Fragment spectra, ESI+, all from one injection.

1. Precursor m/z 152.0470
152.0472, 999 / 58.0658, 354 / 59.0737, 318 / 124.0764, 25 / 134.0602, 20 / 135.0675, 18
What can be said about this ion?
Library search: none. Ranked ion formulas (unconfirmed): C4H11NO3P+ (score 0.10, explains 73%). By mass alone: 58.0658 C3H8N+. Retention 10.1 min.

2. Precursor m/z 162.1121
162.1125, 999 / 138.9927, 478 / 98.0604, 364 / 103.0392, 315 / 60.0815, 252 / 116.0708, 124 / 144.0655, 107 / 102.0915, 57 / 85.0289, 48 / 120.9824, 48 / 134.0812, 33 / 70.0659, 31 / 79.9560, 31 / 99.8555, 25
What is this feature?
The ion is C7H16NO3+. Retention 10.3 min.
Annotated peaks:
- 60.0815 = C3H10N+
- 70.0659 = C4H8N+ loss of C3H8O3
- 85.0289 = C4H5O2+ loss of C3H11NO
- 98.0604 = C5H8NO+ loss of C2H8O2
- 102.0915 = C5H12NO+ loss of C2H4O2
- 103.0392 = C4H7O3+ loss of C3H9N
- 116.0708 = C5H10NO2+ loss of C2H6O
- 134.0812 = C5H12NO3+ loss of C2H4
- 162.1125 = C7H16NO3+ (precursor)

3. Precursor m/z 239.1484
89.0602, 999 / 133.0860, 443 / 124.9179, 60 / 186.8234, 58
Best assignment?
[M+H]+ of C10H22O6; best candidate, uncertain: pentaethylene glycol, OCCOCCOCCOCCOCCO. Retention 10.6 min.
Annotated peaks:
- 89.0602 = C4H9O2+
- 133.0860 = C6H13O3+
Candidates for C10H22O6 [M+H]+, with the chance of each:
- pentaethylene glycol, OCCOCCOCCOCCOCCO: 63%
- other: 37%

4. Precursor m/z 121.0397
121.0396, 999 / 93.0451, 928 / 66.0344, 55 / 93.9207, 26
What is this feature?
Likely formula C6H4N2O ([M+H]+, ion C6H5N2O+). Retention 11.1 min.
Annotated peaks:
- 66.0344 = C4H4N+ loss of C2HNO
- 93.0451 = C5H5N2+ loss of CO
- 121.0396 = C6H5N2O+ (precursor)

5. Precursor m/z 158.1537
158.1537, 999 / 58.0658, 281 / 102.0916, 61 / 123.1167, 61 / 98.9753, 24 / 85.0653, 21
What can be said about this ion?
[M+H]+ of C9H19NO, probably 2,2,6,6-Tetramethyl-4-piperidinol, CC1(C)CC(O)CC(C)(C)N1. Retention 11.1 min.
Annotated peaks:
- 58.0658 = C3H8N+
- 85.0653 = C5H9O+ loss of C4H11N
- 102.0916 = C5H12NO+ loss of C4H8
- 123.1167 = C9H15+ loss of H2O + NH3
- 158.1537 = C9H20NO+ (precursor)
Candidates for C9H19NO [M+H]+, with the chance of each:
- 2,2,6,6-Tetramethyl-4-piperidinol, CC1(C)CC(O)CC(C)(C)N1: 76%
- other: 24%

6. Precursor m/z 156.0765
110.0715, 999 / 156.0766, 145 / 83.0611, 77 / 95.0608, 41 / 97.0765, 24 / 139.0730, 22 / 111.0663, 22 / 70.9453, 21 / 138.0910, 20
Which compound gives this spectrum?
[M+H]+ of C6H9N3O2; probably histidine, NC(Cc1c[nH]cn1)C(=O)O or a near isomer. Likely class: Carboxylic acids and derivatives. Retention 11.3 min.
Annotated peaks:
- 83.0611 = C4H7N2+ loss of C2H3NO2
- 95.0608 = C5H7N2+ loss of CH3NO2
- 110.0715 = C5H8N3+ loss of CH2O2
- 156.0766 = C6H10N3O2+ (precursor)
Candidates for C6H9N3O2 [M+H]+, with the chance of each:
- histidine, NC(Cc1c[nH]cn1)C(=O)O: 45%
- other: 55%

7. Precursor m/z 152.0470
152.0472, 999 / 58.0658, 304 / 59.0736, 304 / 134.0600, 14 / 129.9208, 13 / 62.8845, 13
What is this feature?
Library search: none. Ranked ion formulas (unconfirmed): C4H11NO3P+ (score 0.11, explains 76%). By mass alone: 58.0658 C3H8N+. Retention 11.4 min.

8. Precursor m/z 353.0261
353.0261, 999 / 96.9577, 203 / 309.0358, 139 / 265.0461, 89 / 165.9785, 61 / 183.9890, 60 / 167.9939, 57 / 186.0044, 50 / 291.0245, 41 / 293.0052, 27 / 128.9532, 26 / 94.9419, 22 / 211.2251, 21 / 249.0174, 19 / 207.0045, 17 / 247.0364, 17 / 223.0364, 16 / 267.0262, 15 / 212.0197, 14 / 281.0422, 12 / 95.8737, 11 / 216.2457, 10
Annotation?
Likely calcium adduct ion: CaC13H12N3O5Na+. Retention 11.4 min.

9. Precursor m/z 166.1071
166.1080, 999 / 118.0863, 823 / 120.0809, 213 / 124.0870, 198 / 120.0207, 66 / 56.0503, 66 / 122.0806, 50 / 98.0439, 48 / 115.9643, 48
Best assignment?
Ion formula probably C6H16NO4+. This spectrum alone may not be enough to confirm it. Retention 11.6 min.
Annotated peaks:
- 56.0503 = C3H6N+
- 118.0863 = C5H12NO2+ loss of CH4O2
- 122.0806 = C4H12NO3+ loss of C2H4O
- 166.1080 = C6H16NO4+ (precursor)

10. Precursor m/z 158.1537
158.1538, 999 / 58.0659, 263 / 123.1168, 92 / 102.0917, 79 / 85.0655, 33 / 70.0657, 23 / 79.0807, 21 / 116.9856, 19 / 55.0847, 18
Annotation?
[M+H]+ of C9H19NO; best candidate, uncertain: 2,2,6,6-Tetramethyl-4-piperidinol, CC1(C)CC(O)CC(C)(C)N1. Retention 11.7 min.
Annotated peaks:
- 58.0659 = C3H8N+
- 70.0657 = C4H8N+ loss of C5H12O
- 85.0655 = C5H9O+ loss of C4H11N
- 102.0917 = C5H12NO+ loss of C4H8
- 123.1168 = C9H15+ loss of H2O + NH3
- 158.1538 = C9H20NO+ (precursor)
Candidates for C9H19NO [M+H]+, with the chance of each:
- 2,2,6,6-Tetramethyl-4-piperidinol, CC1(C)CC(O)CC(C)(C)N1: 69%
- other: 31%

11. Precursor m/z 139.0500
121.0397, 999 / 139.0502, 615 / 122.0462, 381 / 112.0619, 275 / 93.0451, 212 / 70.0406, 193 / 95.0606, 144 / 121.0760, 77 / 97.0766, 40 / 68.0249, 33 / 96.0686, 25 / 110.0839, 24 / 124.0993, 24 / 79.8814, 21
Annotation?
[M+H]+ of C6H6N2O2; best candidate, uncertain: Urocanic acid, O=C(O)C=Cc1cnc[nH]1. Retention 11.8 min.
Annotated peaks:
- 93.0451 = C5H5N2+ loss of CH2O2
- 95.0606 = C5H7N2+ loss of CO2
- 121.0397 = C6H5N2O+ loss of H2O
- 139.0502 = C6H7N2O2+ (precursor)
Candidates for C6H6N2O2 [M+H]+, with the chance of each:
- Urocanic acid, O=C(O)C=Cc1cnc[nH]1: 65%
- other: 35%

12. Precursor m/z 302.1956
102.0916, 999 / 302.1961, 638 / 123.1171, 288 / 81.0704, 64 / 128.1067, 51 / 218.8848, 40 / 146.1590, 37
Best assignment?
[M+H]+ of C15H27NO5; a weak lead is CC1(C)CC(OC(=O)CCC(=O)O)CC(C)(C)N1CCO or something close to it. Retention 11.8 min.
Annotated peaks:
- 81.0704 = C6H9+
- 102.0916 = C5H12NO+
- 123.1171 = C9H15+
- 128.1067 = C7H14NO+
- 302.1961 = C15H28NO5+ (precursor)
Candidates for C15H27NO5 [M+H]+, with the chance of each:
- CC1(C)CC(OC(=O)CCC(=O)O)CC(C)(C)N1CCO: 38%
- CC1(C)CC(O)CC(C)(C)N1CCOC(=O)CCC(=O)O: 5%
- CCON1C(C)(C)CC(OC(=O)CCC(=O)O)CC1(C)C: 4%
- CC(O)N1C(C)(C)CC(OC(=O)CCC(=O)O)CC1(C)C: 3%
- other: 50%

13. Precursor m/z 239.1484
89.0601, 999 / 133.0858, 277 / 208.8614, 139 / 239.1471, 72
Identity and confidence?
[M+H]+ of C10H22O6; best candidate, uncertain: pentaethylene glycol, OCCOCCOCCOCCOCCO. Retention 12.2 min.
Annotated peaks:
- 89.0601 = C4H9O2+
- 133.0858 = C6H13O3+
- 239.1471 = C10H23O6+ (precursor)
Candidates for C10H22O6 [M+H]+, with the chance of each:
- pentaethylene glycol, OCCOCCOCCOCCOCCO: 52%
- COCC(O)COCCOCCOCCO: 4%
- 4-[2-[2-(2-hydroxyethoxy)ethoxy]ethoxy]butane-1,3-diol, OCCOCCOCCOCC(O)CCO: 4%
- other: 40%

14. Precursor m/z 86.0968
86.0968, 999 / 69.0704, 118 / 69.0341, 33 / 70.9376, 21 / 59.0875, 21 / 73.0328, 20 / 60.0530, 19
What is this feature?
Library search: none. No confident formula. Precursor loses NH3 to 69.0704, HCN to 59.0875. By mass alone: 69.0704 C5H9+. Retention 12.4 min.

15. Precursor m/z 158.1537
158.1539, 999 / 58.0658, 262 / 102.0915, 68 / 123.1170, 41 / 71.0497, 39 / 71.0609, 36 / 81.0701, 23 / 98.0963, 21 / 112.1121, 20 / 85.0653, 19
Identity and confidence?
[M+H]+ of C9H19NO; best candidate, uncertain: 2,2,6,6-Tetramethyl-4-piperidinol, CC1(C)CC(O)CC(C)(C)N1. Retention 12.6 min.
Annotated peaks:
- 58.0658 = C3H8N+
- 71.0497 = C4H7O+ loss of C5H13N
- 81.0701 = C6H9+ loss of C3H11NO
- 85.0653 = C5H9O+ loss of C4H11N
- 98.0963 = C6H12N+ loss of C3H8O
- 102.0915 = C5H12NO+ loss of C4H8
- 112.1121 = C7H14N+ loss of C2H6O
- 123.1170 = C9H15+ loss of H2O + NH3
- 158.1539 = C9H20NO+ (precursor)
Candidates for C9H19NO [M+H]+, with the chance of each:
- 2,2,6,6-Tetramethyl-4-piperidinol, CC1(C)CC(O)CC(C)(C)N1: 66%
- other: 34%

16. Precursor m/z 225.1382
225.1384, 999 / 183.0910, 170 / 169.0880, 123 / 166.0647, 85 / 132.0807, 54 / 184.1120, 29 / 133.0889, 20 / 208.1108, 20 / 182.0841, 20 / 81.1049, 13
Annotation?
Ion formula probably C15H17N2+. This spectrum alone may not be enough to confirm it. Retention 13.1 min.
Annotated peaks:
- 132.0807 = C9H10N+ loss of C6H7N
- 166.0647 = C12H8N+ loss of C3H9N
- 169.0880 = C12H11N+•
- 182.0841 = C12H10N2+•
- 183.0910 = C12H11N2+ loss of C3H6
- 184.1120 = C13H14N+ loss of C2H3N
- 225.1384 = C15H17N2+ (precursor)

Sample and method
Sample origin: Homo sapiens
MS platform: Q-Exactive HF
Time: after training
Treatment: after mindfulness training
Dataset: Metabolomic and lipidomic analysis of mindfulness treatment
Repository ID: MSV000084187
